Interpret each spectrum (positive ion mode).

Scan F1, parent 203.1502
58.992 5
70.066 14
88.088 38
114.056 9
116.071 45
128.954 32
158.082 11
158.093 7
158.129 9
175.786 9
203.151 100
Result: Small ions: 158.093 C6H12N3O2+, 116.071 C5H10NO2+, 114.056 C5H8NO2+, 88.088 C3H10N3+, 70.066 C4H8N+. Often a marker: 70.066 (proline immonium); isomers are possible. No confident formula. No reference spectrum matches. Observed at 18.0 min.

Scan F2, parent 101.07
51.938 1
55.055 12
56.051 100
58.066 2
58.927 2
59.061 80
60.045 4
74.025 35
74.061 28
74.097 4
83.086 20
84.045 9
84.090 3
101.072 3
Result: Small ions: 84.045 C4H6NO+, 74.061 C3H8NO+, 59.061 C2H7N2+, 55.055 C4H7+. No confident formula. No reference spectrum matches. Observed at 18.1 min.

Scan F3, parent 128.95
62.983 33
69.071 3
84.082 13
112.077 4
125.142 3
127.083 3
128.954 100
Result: No confident formula. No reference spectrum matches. Observed at 18.1 min.

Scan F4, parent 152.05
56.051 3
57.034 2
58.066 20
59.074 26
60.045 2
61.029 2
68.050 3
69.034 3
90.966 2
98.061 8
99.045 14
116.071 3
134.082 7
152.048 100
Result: Small ions: 61.029 C2H5O2+, 60.045 C2H6NO+, 58.066 C3H8N+, 57.034 C3H5O+, 56.051 C3H6N+. No confident formula. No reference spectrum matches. Observed at 18.2 min.

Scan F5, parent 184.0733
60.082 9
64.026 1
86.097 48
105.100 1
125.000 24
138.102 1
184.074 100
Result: Small ions: 86.097 C5H12N+, 60.082 C3H10N+. No confident formula. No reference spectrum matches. Observed at 18.2 min.

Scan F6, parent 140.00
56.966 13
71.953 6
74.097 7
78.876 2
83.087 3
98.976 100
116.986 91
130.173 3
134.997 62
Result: Likely inorganic or metal-containing ion. Observed at 18.2 min.

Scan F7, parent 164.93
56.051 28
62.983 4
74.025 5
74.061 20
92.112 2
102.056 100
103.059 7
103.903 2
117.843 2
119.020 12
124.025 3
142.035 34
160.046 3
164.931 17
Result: No confident formula. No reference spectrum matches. Observed at 18.2 min.

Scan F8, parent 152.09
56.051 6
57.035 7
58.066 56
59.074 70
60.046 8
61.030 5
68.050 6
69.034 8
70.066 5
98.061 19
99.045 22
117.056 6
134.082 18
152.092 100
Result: No confident formula. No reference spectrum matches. Observed at 18.2 min.

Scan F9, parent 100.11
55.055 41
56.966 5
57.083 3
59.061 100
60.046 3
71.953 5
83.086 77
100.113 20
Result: No confident formula. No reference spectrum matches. Observed at 18.2 min.

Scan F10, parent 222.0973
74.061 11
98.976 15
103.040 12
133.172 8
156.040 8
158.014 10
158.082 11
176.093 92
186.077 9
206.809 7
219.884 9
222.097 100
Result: Small ions: 158.082 C7H12NO3+, 103.040 C4H7O3+, 74.061 C3H8NO+. No confident formula. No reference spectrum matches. Observed at 18.3 min.

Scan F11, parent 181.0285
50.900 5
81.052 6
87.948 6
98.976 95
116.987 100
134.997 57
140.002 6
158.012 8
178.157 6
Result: Likely calcium adduct ion: CaC9H10Na+. Observed at 18.3 min.

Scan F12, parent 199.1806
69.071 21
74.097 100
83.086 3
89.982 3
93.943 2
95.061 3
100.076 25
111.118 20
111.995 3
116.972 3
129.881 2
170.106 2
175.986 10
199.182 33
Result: Small ions: 111.118 C8H15+, 74.097 C4H12N+, 69.071 C5H9+. No confident formula. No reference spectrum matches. Observed at 18.3 min.

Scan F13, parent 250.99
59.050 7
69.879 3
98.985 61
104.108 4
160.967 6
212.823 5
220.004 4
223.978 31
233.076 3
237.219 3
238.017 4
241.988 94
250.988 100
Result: Likely inorganic or metal-containing ion. Observed at 18.3 min.

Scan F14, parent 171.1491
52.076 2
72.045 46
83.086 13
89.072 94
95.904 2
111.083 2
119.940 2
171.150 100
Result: Small ions: 89.072 C3H9N2O+, 83.086 C6H11+, 72.045 C3H6NO+. No confident formula. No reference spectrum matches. Observed at 18.4 min.

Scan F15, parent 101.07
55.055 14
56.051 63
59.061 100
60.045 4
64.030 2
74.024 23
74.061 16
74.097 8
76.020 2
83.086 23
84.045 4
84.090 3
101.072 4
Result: Small ions: 74.061 C3H8NO+, 59.061 C2H7N2+, 56.051 C3H6N+. No confident formula. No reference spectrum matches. Observed at 18.4 min.

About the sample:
Sample origin: Paenibacillus_sp
Acquired on: Q Exactive
Preparation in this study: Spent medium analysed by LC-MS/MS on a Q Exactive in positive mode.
Sample: method: Q Exactive, positive mode, LC-MS/MS; material: spent medium; strain: URHA0014; treatment: bacterial isolate incubation in plant exudates
Title: Avena isolates exudates uptake
